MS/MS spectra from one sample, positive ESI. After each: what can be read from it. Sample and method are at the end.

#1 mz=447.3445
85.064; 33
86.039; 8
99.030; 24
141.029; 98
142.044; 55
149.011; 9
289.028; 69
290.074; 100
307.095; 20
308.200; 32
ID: Ion formula probably C28H47O4+. Much of the strong signal is not assigned to this ion. It comes off at 17.4 min.

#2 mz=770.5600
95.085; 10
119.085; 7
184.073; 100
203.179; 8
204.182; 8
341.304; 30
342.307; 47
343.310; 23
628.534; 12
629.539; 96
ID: Low-mass fragments fit 119.085 C9H11+, 95.085 C7H11+. It comes off at 20.8 min.

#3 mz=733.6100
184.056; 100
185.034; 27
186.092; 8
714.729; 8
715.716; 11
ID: Ion formula probably C41H84N2O6P+. The selected precursor is its M+2 isotope peak. It comes off at 20.0 min.

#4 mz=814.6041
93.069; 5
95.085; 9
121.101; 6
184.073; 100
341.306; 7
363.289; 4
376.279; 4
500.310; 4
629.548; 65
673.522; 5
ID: Low-mass fragments fit 121.101 C9H13+, 95.085 C7H11+, 93.069 C7H9+. It comes off at 17.7 min.

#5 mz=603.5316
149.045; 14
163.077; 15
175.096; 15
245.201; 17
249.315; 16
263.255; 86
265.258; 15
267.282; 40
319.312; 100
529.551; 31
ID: Ion formula C39H71O4+; adduct and structure open. A better scan would help confirm this. Much of the strong signal is not assigned to this ion. It comes off at 16.8 min.

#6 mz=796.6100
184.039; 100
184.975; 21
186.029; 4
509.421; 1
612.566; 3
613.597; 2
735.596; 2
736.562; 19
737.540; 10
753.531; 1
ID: Tentatively the lipid PC O-38:5 (C46H84NO7P, [M+H]+). The selected precursor is its M+2 isotope peak. It comes off at 19.7 min.

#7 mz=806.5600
146.982; 50 <C2H5NaO4P+>
184.073; 10
465.237; 3
467.253; 1
601.518; 28 <C39H69O4+>
623.500; 100
747.492; 57 <C41H73NaO8P+ loss of C3H9N>
806.565; 35 <C44H82NNaO8P+ (precursor)>
ID: Probably PC 36:3, C44H82NO8P, as [M+Na]+. It comes off at 18.9 min.

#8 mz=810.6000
184.028; 76 <C8H9O3P+•>
184.981; 3
625.562; 3
626.560; 10 <C42H74O3+•>
627.584; 16 <C39H80O3P+ loss of C7H5NO5>
630.732; 2
749.681; 6
750.576; 59 <C44H81NO6P+ loss of C2H4O2>
751.542; 100
792.685; 6
ID: Ion formula probably C46H85NO8P+. It comes off at 20.7 min.

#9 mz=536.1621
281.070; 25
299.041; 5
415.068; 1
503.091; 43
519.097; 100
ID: Reads as siloxane background ion. A better scan would help confirm this. It comes off at 18.5 min.

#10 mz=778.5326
146.982; 67 <C2H5NaO4P+>
184.073; 5
313.273; 5 <C19H37O3+>
441.237; 2
463.221; 6 <C23H37NaO6P+>
573.487; 30 <C37H65O4+>
595.469; 100
596.475; 3
719.461; 16 <C39H69NaO8P+ loss of C3H9N>
778.535; 4 <C42H78NNaO8P+ (precursor)>
ID: Ion formula probably C42H78NNaO8P+. It comes off at 17.7 min.

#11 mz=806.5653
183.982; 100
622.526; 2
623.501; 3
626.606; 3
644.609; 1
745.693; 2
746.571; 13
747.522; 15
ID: Ion formula C46H81NO8P+; adduct and structure open. A better scan would help confirm this. Much of the strong signal is not assigned to this ion. It comes off at 17.7 min.

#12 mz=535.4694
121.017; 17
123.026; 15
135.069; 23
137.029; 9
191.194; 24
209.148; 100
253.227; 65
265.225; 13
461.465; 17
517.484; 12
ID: Ion formula C34H63O4+; adduct and structure open. A better scan would help confirm this. It comes off at 17.8 min.

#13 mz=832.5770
146.981; 44 <C2H5NaO4P+>
184.072; 1
203.179; 1
341.304; 9 <C21H41O3+>
469.267; 2
489.236; 5 <C25H39NaO6P+>
627.533; 16
649.515; 100
773.507; 13 <C43H75NaO8P+ loss of C3H9N>
832.580; 3 <C46H84NNaO8P+ (precursor)>
ID: Tentatively the lipid PC 38:4 (C46H84NO8P, [M+Na]+). It comes off at 20.5 min.

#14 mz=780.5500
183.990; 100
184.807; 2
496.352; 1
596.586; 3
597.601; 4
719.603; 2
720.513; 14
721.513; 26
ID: Ion formula probably C44H79NO8P+. It comes off at 17.3 min.

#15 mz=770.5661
184.030; 100
184.803; 3
508.362; 1
645.534; 21 <C41H74O3P+ loss of C2H7NO5>
646.550; 38 <C37H77NO5P+ loss of C6H4O3>
ID: C43H81NO8P+; most likely C43H80NO8P as [M+H]+. No structure assigned. Class: Glycerophospholipids. It comes off at 17.9 min.

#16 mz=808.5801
184.023; 100 <C7H6NO5+>
496.314; 1
552.476; 1
624.550; 3
625.646; 3
747.599; 2
748.583; 22
749.547; 16 <C44H78O7P+ loss of C2H5NO>
ID: Tentatively the lipid PC 38:5 (C46H82NO8P, [M+H]+). It comes off at 19.3 min.

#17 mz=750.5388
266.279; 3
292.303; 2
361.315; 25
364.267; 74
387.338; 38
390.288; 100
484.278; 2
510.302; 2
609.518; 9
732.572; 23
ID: Ion formula C43H77NO7P+; adduct and structure open. A better scan would help confirm this. It comes off at 20.0 min.

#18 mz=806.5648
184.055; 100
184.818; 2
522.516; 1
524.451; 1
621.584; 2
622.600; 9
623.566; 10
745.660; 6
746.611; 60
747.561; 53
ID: Ion formula probably C46H81NO8P+. A better scan would help confirm this. Much of the strong signal is not assigned to this ion. It comes off at 17.3 min.

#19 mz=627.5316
91.054; 18 <C7H7+>
93.069; 11 <C7H9+>
95.085; 30 <C7H11+>
105.070; 16 <C8H9+>
109.101; 18 <C8H13+>
119.085; 23 <C9H11+>
133.101; 18 <C10H13+>
203.179; 21 <C15H23+>
341.304; 100 <C21H41O3+>
627.533; 40 <C41H71O4+ (precursor)>
ID: Ion formula probably C41H71O4+. It comes off at 16.8 min.

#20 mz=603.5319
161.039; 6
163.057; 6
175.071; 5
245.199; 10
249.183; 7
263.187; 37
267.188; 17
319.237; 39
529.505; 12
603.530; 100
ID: Ion formula C39H71O4+; adduct and structure open. A better scan would help confirm this. Much of the strong signal is not assigned to this ion. It comes off at 21.0 min.

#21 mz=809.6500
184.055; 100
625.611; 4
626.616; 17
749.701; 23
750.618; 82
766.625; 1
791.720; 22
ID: Ion formula probably C47H90N2O6P+. A better scan would help confirm this. Much of the strong signal is not assigned to this ion. It comes off at 20.9 min.

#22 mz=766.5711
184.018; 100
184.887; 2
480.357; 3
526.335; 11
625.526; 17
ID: Ion formula probably C44H81NO7P+. It comes off at 19.5 min.

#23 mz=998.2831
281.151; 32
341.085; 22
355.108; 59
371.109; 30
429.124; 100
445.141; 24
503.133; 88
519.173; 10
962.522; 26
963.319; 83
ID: Reads as siloxane background ion. A better scan would help confirm this. It comes off at 18.8 min.

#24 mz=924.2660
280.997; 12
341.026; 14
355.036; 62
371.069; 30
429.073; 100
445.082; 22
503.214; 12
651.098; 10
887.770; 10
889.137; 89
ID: Reads as siloxane background ion. A better scan would help confirm this. It comes off at 17.4 min.

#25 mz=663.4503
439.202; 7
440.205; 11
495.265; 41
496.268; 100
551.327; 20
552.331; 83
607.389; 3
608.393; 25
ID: [M+H]+ of C42H63O4P, probably Tris(2,4-di-tert-butylphenyl)phosphate, CC(C)(C)c1ccc(OP(=O)(Oc2ccc(C(C)(C)C)cc2C(C)(C)C)Oc2ccc(C(C)(C)C)cc2C(C)(C)C)c(C(C)(C)C)c1. Much of the strong signal is not assigned to this ion. It comes off at 20.9 min.

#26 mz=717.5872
184.015; 100 <C7H7NO3P+>
184.890; 2
575.573; 4
576.532; 35 <C37H70NO3+ loss of C3H12NO3P>
592.584; 3
593.580; 4
699.615; 12
ID: C40H82N2O6P+; most likely C40H81N2O6P as [M+H]+. No structure assigned. It comes off at 19.1 min.

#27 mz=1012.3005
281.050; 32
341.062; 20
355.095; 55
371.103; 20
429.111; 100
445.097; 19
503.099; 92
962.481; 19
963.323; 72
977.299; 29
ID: Reads as siloxane background ion. A better scan would help confirm this. It comes off at 21.4 min.

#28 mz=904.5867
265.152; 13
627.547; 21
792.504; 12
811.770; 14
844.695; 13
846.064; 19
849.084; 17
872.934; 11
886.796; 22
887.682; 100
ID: Ion formula probably C47H87NO13P+. Much of the strong signal is not assigned to this ion. It comes off at 16.8 min.

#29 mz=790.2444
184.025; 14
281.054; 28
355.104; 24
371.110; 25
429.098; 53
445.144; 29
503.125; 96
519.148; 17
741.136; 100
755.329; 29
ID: Reads as siloxane background ion. A better scan would help confirm this. It comes off at 16.9 min.

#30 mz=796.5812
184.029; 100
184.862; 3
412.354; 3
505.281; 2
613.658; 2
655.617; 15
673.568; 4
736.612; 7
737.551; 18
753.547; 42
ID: Ion formula probably C45H83NO8P+. A better scan would help confirm this. It comes off at 19.6 min.

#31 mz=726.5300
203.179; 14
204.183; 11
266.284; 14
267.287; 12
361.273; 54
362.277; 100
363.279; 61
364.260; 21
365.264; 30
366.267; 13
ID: Ion formula probably C41H75NO7P+. The selected precursor is its M+2 isotope peak. It comes off at 19.9 min.

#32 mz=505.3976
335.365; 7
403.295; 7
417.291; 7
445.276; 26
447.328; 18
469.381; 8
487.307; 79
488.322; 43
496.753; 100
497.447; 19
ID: Ion formula probably C30H53N2O4+. A better scan would help confirm this. Much of the strong signal is not assigned to this ion. It comes off at 16.6 min.

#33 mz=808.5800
146.982; 54 <C2H5NaO4P+>
184.073; 17
465.237; 3
524.310; 1
603.534; 30 <C39H71O4+>
625.515; 100
626.523; 1
749.507; 65 <C41H75NaO8P+ loss of C3H9N>
750.520; 1
808.582; 41 <C44H84NNaO8P+ (precursor)>
ID: Ion formula C44H84NNaO8P+; adduct and structure open. It comes off at 20.8 min.

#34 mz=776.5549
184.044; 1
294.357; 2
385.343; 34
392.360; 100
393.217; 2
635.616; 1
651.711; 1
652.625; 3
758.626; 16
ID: Ion formula C45H79NO7P+; adduct and structure open. A better scan would help confirm this. It comes off at 21.2 min.

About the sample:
Source: Homo sapiens
Mass spectrometer: LTQ Velos ETD
Material: blood plasma
Clinical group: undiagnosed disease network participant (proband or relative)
Method: LC-MS/MS lipidomics positive mode
Dataset: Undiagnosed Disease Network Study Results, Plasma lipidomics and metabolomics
